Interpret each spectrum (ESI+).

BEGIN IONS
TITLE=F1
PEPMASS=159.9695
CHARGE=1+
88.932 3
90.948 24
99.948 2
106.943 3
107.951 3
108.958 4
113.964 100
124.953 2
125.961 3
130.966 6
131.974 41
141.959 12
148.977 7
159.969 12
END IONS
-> Likely inorganic or metal-containing ion. Retention 2.2 min.

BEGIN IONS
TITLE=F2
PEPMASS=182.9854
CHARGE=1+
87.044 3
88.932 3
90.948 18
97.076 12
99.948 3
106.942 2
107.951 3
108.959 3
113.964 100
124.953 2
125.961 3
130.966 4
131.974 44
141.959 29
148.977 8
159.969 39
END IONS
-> Likely inorganic or metal-containing ion. Retention 2.4 min.

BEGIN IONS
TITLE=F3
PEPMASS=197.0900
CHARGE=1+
82.065 5 C5H8N+
85.040 5 C3H5N2O+
85.077 4 C4H9N2+
89.042 3
99.092 27 C5H11N2+
110.060 3
113.035 10 C4H5N2O2+
127.087 100 C6H11N2O+
141.102 5 C7H13N2O+
148.175 3
155.081 18 C7H11N2O2+
155.974 5
165.887 2
169.098 3
169.134 5
197.093 33 C9H13N2O3+ (precursor)
END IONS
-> Ion C9H13N2O3+, likely [M+H]+ of C9H12N2O3; structure open. Retention 2.4 min.

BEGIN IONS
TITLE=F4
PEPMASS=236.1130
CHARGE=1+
117.055 4 C5H9O3+
159.065 100 C7H11O4+
172.076 5
200.071 19
218.081 10
END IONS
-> [M+NH4]+ of C9H14O6; probably triacetin, CC(=O)OCC(COC(C)=O)OC(C)=O or a near isomer. Retention 2.7 min.
Chance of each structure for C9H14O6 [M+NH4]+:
  triacetin, CC(=O)OCC(COC(C)=O)OC(C)=O 45%
  none of these 55%

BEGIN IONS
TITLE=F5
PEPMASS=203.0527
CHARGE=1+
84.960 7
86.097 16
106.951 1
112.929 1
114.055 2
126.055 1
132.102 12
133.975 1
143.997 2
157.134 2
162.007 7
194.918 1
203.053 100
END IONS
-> Unassigned. Retention 2.2 min.

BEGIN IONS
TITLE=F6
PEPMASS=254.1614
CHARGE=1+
125.071 3
167.118 7 C9H15N2O+
194.129 13 C10H16N3O+
195.113 93 C10H15N2O2+
237.135 6 C11H17N4O2+
254.161 100 C11H20N5O2+ (precursor)
END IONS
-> [M+H]+ of C11H19N5O2; a weak lead is Verpacamide A, NC(N)=NCCCC1NC(=O)C2CCCN2C1=O or something close to it. Likely class: Carboxylic acids and derivatives. Retention 2.0 min.
Chance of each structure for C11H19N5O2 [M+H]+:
  Verpacamide A, NC(N)=NCCCC1NC(=O)C2CCCN2C1=O 60%
  none of these 40%

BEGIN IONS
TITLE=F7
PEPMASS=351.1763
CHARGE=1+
81.033 2
85.028 2
85.040 2
86.060 28 C4H8NO+
86.096 4 C5H12N+
108.044 4
114.092 7 C6H12NO+
118.087 18 C5H12NO2+
127.039 4
132.102 4
140.071 4
143.118 11 C7H15N2O+
185.129 4
189.123 28 C8H17N2O3+
210.113 2
221.129 26 C12H17N2O2+
231.082 3
231.134 38 C10H19N2O4+
251.138 3
267.134 100 C13H19N2O4+
297.144 12 C14H21N2O5+
315.155 21 C14H23N2O6+
END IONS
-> Ion C14H27N2O8+, likely [M+H]+ of C14H26N2O8; structure open. Likely class: Carboxylic acids and derivatives. Retention 2.3 min.

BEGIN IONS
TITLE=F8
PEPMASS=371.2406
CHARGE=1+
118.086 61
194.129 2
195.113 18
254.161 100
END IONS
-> Fragments with one fitting formula: 118.086 C5H12NO2+. Retention 2.1 min.

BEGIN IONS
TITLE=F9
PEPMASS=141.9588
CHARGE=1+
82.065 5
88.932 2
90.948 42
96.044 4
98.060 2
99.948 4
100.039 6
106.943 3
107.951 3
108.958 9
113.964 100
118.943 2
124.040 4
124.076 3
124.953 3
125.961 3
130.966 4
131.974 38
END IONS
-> Likely inorganic or metal-containing ion. Retention 2.2 min.

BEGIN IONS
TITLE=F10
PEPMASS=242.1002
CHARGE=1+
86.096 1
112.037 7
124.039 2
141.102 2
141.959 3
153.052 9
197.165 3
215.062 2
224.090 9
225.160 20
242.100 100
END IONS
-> [M+Na]+ of C9H17NO5, probably pantothenic acid, CC(C)(CO)C(O)C(=O)NCCC(=O)O. Retention 2.9 min.

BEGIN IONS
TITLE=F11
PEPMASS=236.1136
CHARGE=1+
75.027 4
86.096 8
98.060 2
102.055 3
126.091 12
130.123 7
132.066 4
140.107 6
142.123 10
154.123 2
158.118 41 C8H16NO2+
159.065 100 C7H11O4+
160.134 6
166.054 13
172.097 47 C8H14NO3+
172.133 4
188.128 17
204.123 24
218.140 7
END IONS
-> The ion is C9H18NO6+. A better scan would help confirm this. Retention 2.1 min.

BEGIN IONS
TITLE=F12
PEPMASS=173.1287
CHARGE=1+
86.097 3
90.904 5
113.107 6 C6H13N2+
114.091 100 C6H12NO+ (piece *CCCCNC(C)=O)
131.118 51 C6H15N2O+
131.930 3
149.941 12
149.961 3
150.015 3
173.128 16 C8H17N2O2+ (precursor)
END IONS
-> [M+H]+ of C8H16N2O2, probably N-(4-acetamidobutyl)acetamide, CC(=O)NCCCCNC(C)=O. Retention 2.1 min.
Chance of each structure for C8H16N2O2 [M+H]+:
  N-(4-acetamidobutyl)acetamide, CC(=O)NCCCCNC(C)=O 75%
  none of these 25%

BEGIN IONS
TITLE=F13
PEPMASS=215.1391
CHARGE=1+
82.065 3
85.040 7 C3H5N2O+
86.097 10 C5H12N+
99.092 13 C5H11N2+
113.035 4 C4H5N2O2+
116.071 70 C5H10NO2+
121.065 11 C8H9O+
127.087 88 C6H11N2O+
141.102 19 C7H13N2O+
141.139 5 C8H17N2+
155.082 19 C7H11N2O2+
169.134 34 C9H17N2O+
187.108 3
187.144 3
197.092 100
197.128 21 C10H17N2O2+
215.139 30 C10H19N2O3+ (precursor)
END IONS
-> Ion C10H19N2O3+, likely [M+H]+ of C10H18N2O3; structure open. Retention 2.3 min.

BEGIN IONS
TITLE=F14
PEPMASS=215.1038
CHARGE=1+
82.065 4
85.040 7 C3H5N2O+
86.097 9 C5H12N+
99.092 16 C5H11N2+
113.034 4
114.091 2
116.071 39 C5H10NO2+
121.065 4 C8H9O+
125.071 14 C6H9N2O+
127.087 94 C6H11N2O+
141.102 20 C7H13N2O+
141.139 7
155.082 20 C7H11N2O2+
169.061 44 C7H9N2O3+
169.134 34
187.144 2
197.092 100 C9H13N2O3+
197.129 15
215.106 4
END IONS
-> Tentative composition C9H15N2O4+. This ion alone may not settle the call. Retention 2.5 min.

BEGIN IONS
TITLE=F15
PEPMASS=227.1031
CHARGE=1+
84.045 59 C4H6NO+
90.977 3
116.071 100 C5H10NO2+
163.095 4
181.097 63 C9H13N2O2+
209.092 80 C10H13N2O3+
227.103 40 C10H15N2O4+ (precursor)
END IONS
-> [M+H]+ of C10H14N2O4; a weak lead is PyroGlu-Pro, O=C1CCC(C(=O)N2CCCC2C(=O)O)N1 or something close to it. Likely class: Carboxylic acids and derivatives. Retention 3.0 min.
Chance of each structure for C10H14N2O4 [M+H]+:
  PyroGlu-Pro, O=C1CCC(C(=O)N2CCCC2C(=O)O)N1 53%
  CC1=NC(C(=O)N2CCCC2C(=O)O)CO1 5%
  Cyclo(Pro-Glu), O=C(O)CCC1NC(=O)C2CCCN2C1=O 3%
  none of these 39%

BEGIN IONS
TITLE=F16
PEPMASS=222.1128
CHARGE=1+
119.049 3
119.073 4
158.097 18 C11H12N+
176.107 100 C11H14NO+
178.123 3
222.112 17 C12H16NO3+ (precursor)
END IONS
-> [M+H]+ of C12H15NO3; best candidate, uncertain: 2-(2-oxopropylamino)-3-phenylpropanoic acid, CC(=O)CNC(Cc1ccccc1)C(=O)O. Retention 2.4 min.
Chance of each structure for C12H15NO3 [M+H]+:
  2-(2-oxopropylamino)-3-phenylpropanoic acid, CC(=O)CNC(Cc1ccccc1)C(=O)O 55%
  none of these 45%

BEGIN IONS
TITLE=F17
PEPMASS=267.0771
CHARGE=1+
84.960 7
174.900 3
176.056 2
191.992 2
192.910 9
203.079 47 C9H12N2NaO2+
210.921 2
220.907 4
230.891 2
248.901 14
257.291 2
267.077 100 C10H16N2NaO3S+ (precursor)
END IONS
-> Tentative composition C10H16N2NaO3S+. Retention 2.3 min.
Chance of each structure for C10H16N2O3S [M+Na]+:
  Cyclo(L-Pro-OMet), C[S+]([O-])CCC1NC(=O)C2CCCN2C1=O 43%
  none of these 57%

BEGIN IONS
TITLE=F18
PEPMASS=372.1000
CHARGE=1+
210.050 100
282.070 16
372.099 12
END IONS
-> Ranked ion formulas (unconfirmed): C16H19N3NaO4S+ 0.20. Retention 1.8 min.

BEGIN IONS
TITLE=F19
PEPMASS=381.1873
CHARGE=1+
86.060 4 C4H8NO+
86.097 19 C5H12N+
98.060 20 C5H8NO+
116.070 37 C5H10NO2+
118.086 14 C5H12NO2+
128.107 35 C7H14NO+
173.129 22 C8H17N2O2+
197.128 30 C10H17N2O2+
201.124 28 C9H17N2O3+
210.113 5
215.139 4 C10H19N2O3+
219.134 58 C9H19N2O4+
225.124 4
243.133 38 C11H19N2O4+
261.144 72 C11H21N2O5+
279.133 4 C14H19N2O4+
281.150 6 C14H21N2O4+
297.144 100 C14H21N2O5+
309.146 13 C15H21N2O5+
327.155 8 C15H23N2O6+
345.165 14 C15H25N2O7+
381.184 6 C15H29N2O9+ (precursor)
END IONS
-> Ion C15H29N2O9+, likely [M+H]+ of C15H28N2O9; structure open. Retention 2.7 min.

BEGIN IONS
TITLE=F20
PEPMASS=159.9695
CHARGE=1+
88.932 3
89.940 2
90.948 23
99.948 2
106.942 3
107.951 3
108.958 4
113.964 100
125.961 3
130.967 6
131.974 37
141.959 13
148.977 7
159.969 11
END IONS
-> Likely inorganic or metal-containing ion. Retention 2.8 min.

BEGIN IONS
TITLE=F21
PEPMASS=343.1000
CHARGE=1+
150.092 3
157.014 2 C6H5O5+
168.952 1
181.047 2 C7H10NaO4+
203.052 2 C6H12NaO6+
295.164 7
311.075 12 C12H16NaO8+
325.090 26 C13H18NaO8+
343.100 100 C13H20NaO9+ (precursor)
END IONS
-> Ion C13H20NaO9+, likely [M+Na]+ of C13H20O9; structure open. Retention 2.0 min.

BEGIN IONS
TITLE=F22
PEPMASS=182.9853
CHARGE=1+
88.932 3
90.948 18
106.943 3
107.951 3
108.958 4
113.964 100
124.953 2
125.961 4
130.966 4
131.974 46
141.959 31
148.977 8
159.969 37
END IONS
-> Likely inorganic or metal-containing ion. Retention 2.9 min.

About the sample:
MS platform: Q-Exactive
Preparation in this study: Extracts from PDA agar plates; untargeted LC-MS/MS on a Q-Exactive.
Sample: run type: medium control; medium: PDA agar
Dataset: Fusarium - Serratia Interaction
